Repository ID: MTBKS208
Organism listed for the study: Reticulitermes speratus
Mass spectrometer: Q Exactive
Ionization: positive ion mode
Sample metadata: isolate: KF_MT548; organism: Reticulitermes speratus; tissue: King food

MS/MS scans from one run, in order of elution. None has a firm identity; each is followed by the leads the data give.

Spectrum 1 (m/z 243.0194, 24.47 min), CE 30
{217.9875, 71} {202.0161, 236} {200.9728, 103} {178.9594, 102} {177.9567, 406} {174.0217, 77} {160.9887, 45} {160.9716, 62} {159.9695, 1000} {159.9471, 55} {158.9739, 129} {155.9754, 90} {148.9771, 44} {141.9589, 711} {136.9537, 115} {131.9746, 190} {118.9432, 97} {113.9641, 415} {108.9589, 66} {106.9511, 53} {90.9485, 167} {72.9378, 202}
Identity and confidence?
Likely inorganic or metal-containing ion. Confidence 0.80.

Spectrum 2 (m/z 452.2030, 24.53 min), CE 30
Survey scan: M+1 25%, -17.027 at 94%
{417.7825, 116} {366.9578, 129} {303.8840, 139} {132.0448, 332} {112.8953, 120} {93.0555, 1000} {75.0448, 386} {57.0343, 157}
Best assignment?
C21H30N3O8+; most likely C21H26N2O8 as [M+NH4]+. No structure assigned. Class: Benzene and substituted derivatives. A better scan would help confirm this. Confidence 0.88.
Fragment ions: m/z 132.0448 C8H6NO+; m/z 93.0555 C3H9O3+; m/z 75.0448 C3H7O2+; m/z 57.0343 C3H5O+
Structure candidates for C21H26N2O8 [M+NH4]+, most likely first: O=C(Nc1ccc(Cc2ccc(NC(=O)OCC(O)CO)cc2)cc1)OCC(O)CO (in silico) 0.17; O=C(Nc1ccc(Cc2ccc(NC(=O)OC(CO)CO)cc2)cc1)OC(CO)CO 0.05; something else 0.78

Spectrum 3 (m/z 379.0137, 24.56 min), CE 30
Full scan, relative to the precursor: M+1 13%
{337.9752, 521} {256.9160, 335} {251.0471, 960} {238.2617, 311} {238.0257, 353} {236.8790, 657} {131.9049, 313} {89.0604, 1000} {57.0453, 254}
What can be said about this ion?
Likely inorganic or metal-containing ion. A better scan would help confirm this. Confidence 0.78.

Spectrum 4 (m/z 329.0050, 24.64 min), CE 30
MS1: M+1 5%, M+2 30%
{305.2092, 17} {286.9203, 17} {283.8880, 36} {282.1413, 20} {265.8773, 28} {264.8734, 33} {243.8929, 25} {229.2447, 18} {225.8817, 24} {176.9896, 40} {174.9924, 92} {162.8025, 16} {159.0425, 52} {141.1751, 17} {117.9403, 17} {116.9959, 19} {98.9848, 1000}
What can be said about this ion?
Ranked ion formulas (unconfirmed): C7H11ClN4O7P+ (score 0.10, explains 45%); C6H11N4O8P2+ (score 0.09, explains 45%). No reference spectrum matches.

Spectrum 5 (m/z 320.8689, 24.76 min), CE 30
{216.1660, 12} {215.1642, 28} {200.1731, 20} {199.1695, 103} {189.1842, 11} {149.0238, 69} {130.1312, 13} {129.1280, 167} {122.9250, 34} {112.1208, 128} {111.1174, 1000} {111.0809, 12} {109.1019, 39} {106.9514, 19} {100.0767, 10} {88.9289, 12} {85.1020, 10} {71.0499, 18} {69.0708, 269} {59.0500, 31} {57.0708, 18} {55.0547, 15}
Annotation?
No confident formula. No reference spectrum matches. The spectrum may be mixed.

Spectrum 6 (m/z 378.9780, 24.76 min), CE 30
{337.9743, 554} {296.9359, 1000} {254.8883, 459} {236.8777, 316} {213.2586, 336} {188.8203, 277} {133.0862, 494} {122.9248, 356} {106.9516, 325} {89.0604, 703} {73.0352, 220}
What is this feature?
Likely inorganic or metal-containing ion. Confidence 0.80. The spectrum may be mixed.

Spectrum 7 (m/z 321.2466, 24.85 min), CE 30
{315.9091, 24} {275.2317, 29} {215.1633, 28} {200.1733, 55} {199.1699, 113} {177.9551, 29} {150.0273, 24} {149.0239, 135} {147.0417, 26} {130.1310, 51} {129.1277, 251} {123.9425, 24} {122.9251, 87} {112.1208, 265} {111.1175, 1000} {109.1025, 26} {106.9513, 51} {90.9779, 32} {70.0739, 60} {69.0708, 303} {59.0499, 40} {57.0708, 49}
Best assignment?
C16H34NO5+; most likely C16H30O5 as [M+NH4]+. No structure assigned. The selected precursor is its M+1 isotope peak. Confidence 0.89. The spectrum may be mixed.

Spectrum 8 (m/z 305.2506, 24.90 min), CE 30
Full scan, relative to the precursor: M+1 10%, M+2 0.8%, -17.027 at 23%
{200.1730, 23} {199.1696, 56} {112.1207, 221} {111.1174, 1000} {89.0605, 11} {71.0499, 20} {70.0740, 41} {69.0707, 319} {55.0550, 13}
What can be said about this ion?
Ion formula probably C16H34NO4+. The selected precursor is its M+1 isotope peak. Confidence 0.55.

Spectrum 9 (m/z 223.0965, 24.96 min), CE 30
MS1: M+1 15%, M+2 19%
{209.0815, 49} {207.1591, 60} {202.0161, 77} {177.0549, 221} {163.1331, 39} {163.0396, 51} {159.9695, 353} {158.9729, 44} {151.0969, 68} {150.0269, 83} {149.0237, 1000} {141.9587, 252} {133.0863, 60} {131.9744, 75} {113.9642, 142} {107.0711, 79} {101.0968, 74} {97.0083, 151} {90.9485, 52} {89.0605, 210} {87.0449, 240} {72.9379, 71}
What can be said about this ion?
[M+H]+ of C12H14O4; probably Diethyl phthalate, CCOC(=O)c1ccccc1C(=O)OCC or a near isomer. Class: Benzene and substituted derivatives. Confidence 0.83.
Fragment ions: m/z 209.0815 C11H13O4+; m/z 177.0549 C10H9O3+; m/z 163.0396 C9H7O3+; m/z 149.0237 C8H5O3+; m/z 107.0711 C4H11O3+; m/z 89.0605 C4H9O2+; m/z 87.0449 C4H7O2+
Structure candidates for C12H14O4 [M+H]+, most likely first: Diethyl phthalate, CCOC(=O)c1ccccc1C(=O)OCC 0.44; something else 0.56

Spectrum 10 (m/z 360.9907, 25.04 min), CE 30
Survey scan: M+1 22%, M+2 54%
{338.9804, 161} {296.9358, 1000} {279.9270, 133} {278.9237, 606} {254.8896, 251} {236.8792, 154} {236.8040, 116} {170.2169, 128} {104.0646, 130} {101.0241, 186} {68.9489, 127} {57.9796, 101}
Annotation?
Likely inorganic or metal-containing ion. Confidence 0.80.

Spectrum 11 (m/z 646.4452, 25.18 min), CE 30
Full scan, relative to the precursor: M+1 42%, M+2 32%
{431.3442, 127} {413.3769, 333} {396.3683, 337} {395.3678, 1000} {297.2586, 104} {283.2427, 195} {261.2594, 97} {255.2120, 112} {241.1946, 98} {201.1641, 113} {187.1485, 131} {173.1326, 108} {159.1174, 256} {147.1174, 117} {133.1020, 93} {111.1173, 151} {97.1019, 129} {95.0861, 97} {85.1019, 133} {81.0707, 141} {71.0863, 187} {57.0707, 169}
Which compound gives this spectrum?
C35H65ClNO7+; most likely C35H61ClO7 as [M+NH4]+. No structure assigned. This ion alone may not settle the call. Confidence 0.81.
Fragment ions: m/z 297.2586 C22H33+; m/z 283.2427 C21H31+; m/z 255.2120 C19H27+; m/z 201.1641 C15H21+; m/z 187.1485 C14H19+; m/z 173.1326 C13H17+; m/z 159.1174 C12H15+; m/z 147.1174 C11H15+; m/z 133.1020 C10H13+; m/z 111.1173 C8H15+; m/z 97.1019 C7H13+; m/z 95.0861 C7H11+; m/z 85.1019 C6H13+; m/z 81.0707 C6H9+; m/z 71.0863 C5H11+; m/z 57.0707 C4H9+

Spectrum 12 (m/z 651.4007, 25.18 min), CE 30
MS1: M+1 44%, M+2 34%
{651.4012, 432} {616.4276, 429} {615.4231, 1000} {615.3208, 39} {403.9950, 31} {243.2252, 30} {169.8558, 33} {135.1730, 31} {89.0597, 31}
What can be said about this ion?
C35H61ClNaO7+; most likely C35H61ClO7 as [M+Na]+. No structure assigned. Confidence 0.86.
Fragment ions: m/z 651.4012 precursor; m/z 615.4231 C35H60NaO7+
Structure candidates for C35H61ClO7 [M+Na]+, most likely first: CCC(CCC(C)C1CCC2C3CC(Cl)C4(O)CC(OC5OC(CO)C(O)C(O)C5O)CCC4(C)C3CCC12C)C(C)C 0.46; something else 0.54

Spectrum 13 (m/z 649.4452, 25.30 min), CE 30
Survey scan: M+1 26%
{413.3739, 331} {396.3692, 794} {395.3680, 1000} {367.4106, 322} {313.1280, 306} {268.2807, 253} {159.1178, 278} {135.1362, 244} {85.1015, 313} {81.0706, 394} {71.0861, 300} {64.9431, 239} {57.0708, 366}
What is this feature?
No confident formula. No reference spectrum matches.

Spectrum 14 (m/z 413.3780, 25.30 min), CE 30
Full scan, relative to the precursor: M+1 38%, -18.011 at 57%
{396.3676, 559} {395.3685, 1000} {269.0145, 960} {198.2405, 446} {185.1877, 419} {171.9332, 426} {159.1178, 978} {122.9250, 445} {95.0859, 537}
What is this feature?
Ion formula probably C29H49O+. Much of the strong signal is not assigned to this ion.

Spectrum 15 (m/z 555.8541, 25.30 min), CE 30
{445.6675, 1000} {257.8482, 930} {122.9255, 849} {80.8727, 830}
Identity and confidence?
Likely inorganic or metal-containing ion. Confidence 0.65.
